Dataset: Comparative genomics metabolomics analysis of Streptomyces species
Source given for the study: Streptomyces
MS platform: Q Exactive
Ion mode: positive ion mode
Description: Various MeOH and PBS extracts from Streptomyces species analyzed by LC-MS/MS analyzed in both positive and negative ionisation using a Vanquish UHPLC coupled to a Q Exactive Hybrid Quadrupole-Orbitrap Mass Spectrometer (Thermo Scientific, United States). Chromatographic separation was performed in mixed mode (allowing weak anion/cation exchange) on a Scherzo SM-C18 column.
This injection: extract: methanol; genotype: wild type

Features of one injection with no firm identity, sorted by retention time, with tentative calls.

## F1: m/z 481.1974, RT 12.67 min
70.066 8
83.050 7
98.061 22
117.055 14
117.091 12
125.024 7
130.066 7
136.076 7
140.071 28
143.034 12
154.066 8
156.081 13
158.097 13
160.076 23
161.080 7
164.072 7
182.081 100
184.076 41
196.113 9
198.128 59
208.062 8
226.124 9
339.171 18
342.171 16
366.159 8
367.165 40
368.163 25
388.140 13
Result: Fragments with one fitting formula: 158.097 C11H12N+, 156.081 C11H10N+, 143.034 C6H7O4+, 140.071 C7H10NO2+, 136.076 C8H10NO+, 117.091 C6H13O2+, 117.055 C5H9O3+, 98.061 C5H8NO+. Ranked ion formulas (unconfirmed): C26H29N2O7+ (94% of fragment height). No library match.

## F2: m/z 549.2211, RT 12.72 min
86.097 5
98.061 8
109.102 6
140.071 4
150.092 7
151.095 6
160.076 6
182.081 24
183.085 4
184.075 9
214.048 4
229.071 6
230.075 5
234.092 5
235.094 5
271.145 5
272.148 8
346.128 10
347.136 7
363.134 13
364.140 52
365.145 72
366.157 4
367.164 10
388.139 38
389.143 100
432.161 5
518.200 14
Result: Fragments with one fitting formula: 150.092 C9H12NO+, 98.061 C5H8NO+. Formula: undetermined. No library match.

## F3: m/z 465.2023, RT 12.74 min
70.066 10 C4H8N+
91.055 5 C7H7+
98.061 23 C5H8NO+
101.060 10 C5H9O2+
125.023 7 C6H5O3+
136.076 6 C8H10NO+
140.071 24 C7H10NO2+
143.034 10 C6H7O4+
160.076 20 C10H10NO+
164.070 6 C9H10NO2+
182.081 100 C9H12NO3+
183.085 13
184.075 28
210.128 5 C15H16N+
226.123 10 C15H16NO+
326.174 7
347.139 10
348.147 6
349.152 6
365.150 10 C21H21N2O4+
366.157 31 C21H22N2O4+•
367.165 24 C21H23N2O4+ loss of C5H6O2
374.156 6
375.162 26
402.152 5
403.156 33 C25H23O5+ loss of CH6N2O
421.170 10
449.172 5 C25H25N2O6+ loss of CH4
Result: Tentative composition C26H29N2O6+. This scan alone may not settle the call.

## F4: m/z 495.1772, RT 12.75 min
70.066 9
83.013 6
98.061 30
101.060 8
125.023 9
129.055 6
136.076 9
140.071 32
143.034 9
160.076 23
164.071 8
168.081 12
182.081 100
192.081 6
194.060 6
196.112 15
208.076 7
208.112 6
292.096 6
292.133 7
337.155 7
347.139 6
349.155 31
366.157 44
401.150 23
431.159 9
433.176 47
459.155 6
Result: Probably not a sample metabolite as such: calcium adduct ion, CaC16H38NO11Cl+.

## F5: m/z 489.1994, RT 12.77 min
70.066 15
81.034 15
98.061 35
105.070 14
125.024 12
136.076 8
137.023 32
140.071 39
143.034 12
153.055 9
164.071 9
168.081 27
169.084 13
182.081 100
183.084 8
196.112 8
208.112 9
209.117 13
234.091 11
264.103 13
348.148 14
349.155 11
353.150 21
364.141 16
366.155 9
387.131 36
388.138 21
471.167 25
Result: Fragments with one fitting formula: 153.055 C8H9O3+, 143.034 C6H7O4+, 140.071 C7H10NO2+, 136.076 C8H10NO+, 125.024 C6H5O3+, 105.070 C8H9+, 98.061 C5H8NO+, 81.034 C5H5O+. Formula: undetermined. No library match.

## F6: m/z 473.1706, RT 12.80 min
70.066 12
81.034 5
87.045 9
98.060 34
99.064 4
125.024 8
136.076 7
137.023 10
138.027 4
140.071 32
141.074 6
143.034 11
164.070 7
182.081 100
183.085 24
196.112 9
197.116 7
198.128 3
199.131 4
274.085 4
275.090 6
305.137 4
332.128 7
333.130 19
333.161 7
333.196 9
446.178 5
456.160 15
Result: Fragments with one fitting formula: 143.034 C6H7O4+, 140.071 C7H10NO2+, 136.076 C8H10NO+, 125.024 C6H5O3+, 98.060 C5H8NO+, 87.045 C4H7O2+, 81.034 C5H5O+. Formula: undetermined. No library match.

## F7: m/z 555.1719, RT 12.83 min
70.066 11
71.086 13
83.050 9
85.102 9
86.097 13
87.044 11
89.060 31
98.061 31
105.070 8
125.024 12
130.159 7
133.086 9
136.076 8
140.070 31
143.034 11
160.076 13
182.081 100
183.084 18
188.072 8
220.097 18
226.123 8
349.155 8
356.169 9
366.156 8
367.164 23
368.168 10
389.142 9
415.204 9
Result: Fragments with one fitting formula: 143.034 C6H7O4+, 136.076 C8H10NO+, 133.086 C6H13O3+, 130.159 C8H20N+, 125.024 C6H5O3+, 105.070 C8H9+, 98.061 C5H8NO+, 89.060 C4H9O2+, 87.044 C4H7O2+, 86.097 C5H12N+, 85.102 C6H13+. Formula: undetermined. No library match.

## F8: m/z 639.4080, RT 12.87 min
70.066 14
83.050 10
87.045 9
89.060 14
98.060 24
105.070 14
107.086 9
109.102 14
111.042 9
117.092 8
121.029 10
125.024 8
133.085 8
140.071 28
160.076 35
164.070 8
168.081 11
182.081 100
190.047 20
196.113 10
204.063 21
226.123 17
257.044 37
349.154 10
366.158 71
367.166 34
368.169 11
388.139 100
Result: Fragments with one fitting formula: 160.076 C10H10NO+, 140.071 C7H10NO2+, 125.024 C6H5O3+, 117.092 C6H13O2+, 107.086 C8H11+, 105.070 C8H9+, 98.060 C5H8NO+, 89.060 C4H9O2+, 87.045 C4H7O2+, 70.066 C4H8N+. Formula: undetermined. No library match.
